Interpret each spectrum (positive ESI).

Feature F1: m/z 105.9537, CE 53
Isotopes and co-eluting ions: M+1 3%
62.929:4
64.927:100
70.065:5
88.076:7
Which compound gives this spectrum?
Not annotated. Retention 2.6 min.

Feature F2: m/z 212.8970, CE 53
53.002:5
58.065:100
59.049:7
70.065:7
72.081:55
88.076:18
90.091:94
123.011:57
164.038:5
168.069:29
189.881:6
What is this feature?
Not annotated. The spectrum may be mixed. Retention 2.9 min.

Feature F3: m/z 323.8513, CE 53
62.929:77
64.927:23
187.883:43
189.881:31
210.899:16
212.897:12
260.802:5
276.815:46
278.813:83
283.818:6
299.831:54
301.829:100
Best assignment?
Reads as inorganic or metal-containing ion. Retention 2.8 min.

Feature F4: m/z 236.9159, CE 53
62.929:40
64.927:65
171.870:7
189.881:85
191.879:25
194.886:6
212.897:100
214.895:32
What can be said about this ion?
Reads as inorganic or metal-containing ion. Retention 2.6 min.

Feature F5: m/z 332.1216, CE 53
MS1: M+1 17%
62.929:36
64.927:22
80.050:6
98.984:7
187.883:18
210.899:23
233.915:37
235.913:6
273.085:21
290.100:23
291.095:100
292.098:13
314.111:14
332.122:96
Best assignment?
Neutral losses: H2O to 314.111. Fragments with one fitting formula: 80.050 C5H6N+. Retention 2.7 min.

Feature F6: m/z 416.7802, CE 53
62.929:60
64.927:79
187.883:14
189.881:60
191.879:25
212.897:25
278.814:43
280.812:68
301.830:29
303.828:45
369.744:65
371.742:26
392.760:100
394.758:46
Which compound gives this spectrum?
Reads as inorganic or metal-containing ion. Retention 2.6 min.

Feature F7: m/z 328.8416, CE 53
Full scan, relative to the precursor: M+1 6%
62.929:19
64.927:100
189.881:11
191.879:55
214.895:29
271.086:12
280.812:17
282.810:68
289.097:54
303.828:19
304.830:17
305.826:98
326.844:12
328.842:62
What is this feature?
Reads as inorganic or metal-containing ion. Retention 2.6 min.

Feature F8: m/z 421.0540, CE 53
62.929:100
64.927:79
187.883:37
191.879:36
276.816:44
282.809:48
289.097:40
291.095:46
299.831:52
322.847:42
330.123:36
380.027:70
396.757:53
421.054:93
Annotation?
Reads as inorganic or metal-containing ion. The spectrum may be mixed. Retention 3.0 min.

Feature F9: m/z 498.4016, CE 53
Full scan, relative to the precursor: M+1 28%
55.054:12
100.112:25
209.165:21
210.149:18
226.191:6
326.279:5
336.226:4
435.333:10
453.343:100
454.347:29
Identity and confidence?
Neutral losses: C2H7N to 453.343. Fragments with one fitting formula: 100.112 C6H14N+, 55.054 C4H7+. Retention 2.8 min.

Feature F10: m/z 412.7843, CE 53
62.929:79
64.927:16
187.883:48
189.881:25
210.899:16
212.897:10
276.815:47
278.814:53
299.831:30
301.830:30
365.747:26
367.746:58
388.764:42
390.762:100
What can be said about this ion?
Reads as inorganic or metal-containing ion. Retention 2.9 min.

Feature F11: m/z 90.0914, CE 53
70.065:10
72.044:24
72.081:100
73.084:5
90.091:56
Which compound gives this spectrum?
[M+H]+ of C4H11NO; a weak lead is Dimethylethanolamine, CN(C)CCO or something close to it. Class: Organonitrogen compounds. Retention 2.7 min.
Ranked candidates for C4H11NO [M+H]+: 44% Dimethylethanolamine, CN(C)CCO; 56% something else
Peak assignments: 72.081 C4H10N+ (H2O lost); 90.091 C4H12NO+ precursor

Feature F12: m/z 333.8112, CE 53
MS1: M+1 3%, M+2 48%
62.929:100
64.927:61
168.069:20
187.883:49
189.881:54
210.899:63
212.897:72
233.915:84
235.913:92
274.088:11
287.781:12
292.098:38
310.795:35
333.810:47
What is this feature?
Reads as inorganic or metal-containing ion. Retention 2.7 min.

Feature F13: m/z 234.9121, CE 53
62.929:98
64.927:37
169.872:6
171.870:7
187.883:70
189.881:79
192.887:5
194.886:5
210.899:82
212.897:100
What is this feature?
Reads as inorganic or metal-containing ion. The spectrum may be mixed. Retention 2.8 min.

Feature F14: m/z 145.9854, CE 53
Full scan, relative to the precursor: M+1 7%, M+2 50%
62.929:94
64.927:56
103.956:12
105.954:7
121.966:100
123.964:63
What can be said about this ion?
Reads as inorganic or metal-containing ion. Retention 2.6 min.

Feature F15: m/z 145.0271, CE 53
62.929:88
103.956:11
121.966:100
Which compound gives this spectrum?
Reads as inorganic or metal-containing ion. The spectrum may be mixed. Retention 2.7 min.

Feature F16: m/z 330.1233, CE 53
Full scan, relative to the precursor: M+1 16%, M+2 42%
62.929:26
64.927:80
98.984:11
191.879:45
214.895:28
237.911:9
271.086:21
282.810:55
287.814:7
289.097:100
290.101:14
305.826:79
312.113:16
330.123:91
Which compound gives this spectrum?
Neutral losses: H2O to 312.113. Retention 2.6 min.

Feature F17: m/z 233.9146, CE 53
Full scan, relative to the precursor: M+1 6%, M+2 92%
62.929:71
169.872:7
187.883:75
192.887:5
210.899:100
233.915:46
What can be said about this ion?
Reads as inorganic or metal-containing ion. Retention 2.6 min.

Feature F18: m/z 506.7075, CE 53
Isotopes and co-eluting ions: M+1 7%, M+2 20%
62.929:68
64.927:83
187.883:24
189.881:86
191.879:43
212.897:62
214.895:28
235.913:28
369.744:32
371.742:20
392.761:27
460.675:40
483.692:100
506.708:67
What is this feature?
Reads as inorganic or metal-containing ion. Retention 2.6 min.

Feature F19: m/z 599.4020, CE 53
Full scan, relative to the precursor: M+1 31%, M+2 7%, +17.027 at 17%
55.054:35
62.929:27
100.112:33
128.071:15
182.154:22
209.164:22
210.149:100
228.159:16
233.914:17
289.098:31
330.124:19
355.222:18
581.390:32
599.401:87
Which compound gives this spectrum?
Fragments with one fitting formula: 128.071 C6H10NO2+, 100.112 C6H14N+, 55.054 C4H7+. Retention 2.7 min.

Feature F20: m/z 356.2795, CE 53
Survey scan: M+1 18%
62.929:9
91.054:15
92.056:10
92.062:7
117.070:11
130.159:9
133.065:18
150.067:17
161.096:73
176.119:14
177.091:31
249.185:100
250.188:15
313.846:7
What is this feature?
Formula candidates: C20H38NO4+ (score 0.63, explains 57%). If C20H38NO4+: peaks explained: 177.091 C11H13O2+, 161.096 C11H13O+, 133.065 C9H9O+, 130.159 C8H20N+, 117.070 C9H9+, 91.054 C7H7+. Retention 2.7 min.

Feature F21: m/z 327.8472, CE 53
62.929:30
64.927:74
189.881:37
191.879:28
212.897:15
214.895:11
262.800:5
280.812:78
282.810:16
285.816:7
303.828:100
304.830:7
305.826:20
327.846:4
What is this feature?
Reads as inorganic or metal-containing ion. Retention 2.9 min.

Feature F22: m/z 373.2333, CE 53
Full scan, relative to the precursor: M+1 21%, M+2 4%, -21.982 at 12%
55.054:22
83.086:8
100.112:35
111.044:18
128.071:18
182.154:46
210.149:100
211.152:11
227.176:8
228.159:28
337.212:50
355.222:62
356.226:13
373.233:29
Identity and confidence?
[M+H]+ of C18H32N2O6, probably O=C(O)CCCCC(=O)NCCCCCCNC(=O)CCCCC(=O)O. Retention 2.9 min.
Ranked candidates for C18H32N2O6 [M+H]+: 76% O=C(O)CCCCC(=O)NCCCCCCNC(=O)CCCCC(=O)O; 24% something else
Peak assignments: 55.054 C4H7+; 83.086 C6H11+; 100.112 C6H14N+; 111.044 C6H7O2+; 128.071 C6H10NO2+; 182.154 C11H20NO+; 210.149 C12H20NO2+; 227.176 C12H23N2O2+; 228.159 C12H22NO3+ (piece *CCCCCCNC(=O)CCCCC(=O)O); 337.212 C18H29N2O4+ (2 H2O lost); 355.222 C18H31N2O5+ (H2O lost); 373.233 C18H33N2O6+ precursor

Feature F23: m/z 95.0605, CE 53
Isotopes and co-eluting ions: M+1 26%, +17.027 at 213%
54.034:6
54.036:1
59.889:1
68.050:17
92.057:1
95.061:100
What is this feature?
Neutral losses: HCN to 68.050. Fragments with one fitting formula: 68.050 C4H6N+, 54.034 C3H4N+. Retention 2.8 min.

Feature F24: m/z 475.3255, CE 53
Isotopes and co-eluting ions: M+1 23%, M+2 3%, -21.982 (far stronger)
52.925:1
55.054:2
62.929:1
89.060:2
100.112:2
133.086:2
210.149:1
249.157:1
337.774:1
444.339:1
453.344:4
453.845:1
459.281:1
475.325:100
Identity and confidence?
Fragments with one fitting formula: 133.086 C6H13O3+, 100.112 C6H14N+, 89.060 C4H9O2+, 55.054 C4H7+. Possible markers: 133.086 (polyethylene glycol unit), 89.060 (polyethylene glycol unit). Retention 2.6 min.

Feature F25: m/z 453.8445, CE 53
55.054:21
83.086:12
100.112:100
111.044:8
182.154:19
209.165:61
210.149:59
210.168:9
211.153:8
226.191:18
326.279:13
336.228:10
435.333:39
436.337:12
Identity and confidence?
Fragments with one fitting formula: 111.044 C6H7O2+, 100.112 C6H14N+, 83.086 C6H11+, 55.054 C4H7+. The spectrum may be mixed. Retention 2.6 min.

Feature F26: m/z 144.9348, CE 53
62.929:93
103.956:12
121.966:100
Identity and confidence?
Reads as inorganic or metal-containing ion. The spectrum may be mixed. Retention 2.6 min.

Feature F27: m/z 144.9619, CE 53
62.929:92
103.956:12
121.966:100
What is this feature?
Reads as inorganic or metal-containing ion. The spectrum may be mixed. Retention 2.9 min.

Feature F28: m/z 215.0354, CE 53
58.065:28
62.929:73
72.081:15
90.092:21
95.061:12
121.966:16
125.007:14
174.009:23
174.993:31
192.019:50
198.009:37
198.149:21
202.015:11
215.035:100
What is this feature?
Neutral losses: NH3 to 198.009. Fragments with one fitting formula: 58.065 C3H8N+. Retention 2.9 min.

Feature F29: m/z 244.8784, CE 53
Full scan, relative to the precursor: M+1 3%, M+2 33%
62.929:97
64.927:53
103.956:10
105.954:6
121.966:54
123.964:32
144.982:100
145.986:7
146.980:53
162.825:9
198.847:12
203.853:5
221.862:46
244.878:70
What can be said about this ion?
Reads as inorganic or metal-containing ion. Retention 2.6 min.

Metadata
Acquired on: Thermo Q Exactive Orbitrap
This injection: method: MS/MS positive mode; run type: pooled QC; material: Cultured cells; chromatography: HILIC; SeQuant ZIC-pHILIC (150 x 4.2 mm, 5 um)
Project: Chemoresistant Cancer Cell Lines are Characterized by Migratory, Amino Acid Metabolism, Protein Catabolism and IFN1 Signalling Perturbations
